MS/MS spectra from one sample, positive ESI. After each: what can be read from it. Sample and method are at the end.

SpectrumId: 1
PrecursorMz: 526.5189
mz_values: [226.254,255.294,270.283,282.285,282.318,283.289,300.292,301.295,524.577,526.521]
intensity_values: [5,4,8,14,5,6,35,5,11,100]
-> Best ion formula, uncertain: C33H68NO3+. This scan alone may not settle the call. Confidence 0.89. RT = 14.2 min

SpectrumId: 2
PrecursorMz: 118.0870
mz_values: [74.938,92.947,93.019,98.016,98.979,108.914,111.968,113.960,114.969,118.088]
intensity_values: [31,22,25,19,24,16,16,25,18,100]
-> Best ion formula, uncertain: C5H12NO2+. This ion alone may not settle the call. RT = 15.0 min

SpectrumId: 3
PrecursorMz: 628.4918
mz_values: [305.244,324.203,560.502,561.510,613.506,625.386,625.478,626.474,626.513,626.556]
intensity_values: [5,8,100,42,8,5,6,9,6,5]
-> Best ion formula, uncertain: C37H67NNaO5+. This ion alone may not settle the call. Confidence 0.74. RT = 13.9 min

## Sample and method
Sample origin: Mus musculus
MS platform: maXis
Preparation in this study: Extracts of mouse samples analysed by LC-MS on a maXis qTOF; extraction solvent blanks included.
Genotype: Rag1 knockout
Model: MUP-uPA
Title: Steatohepatitis progresses to cancer via immunosuppression of HCC
Tags: HCC, NAFLD, NASH
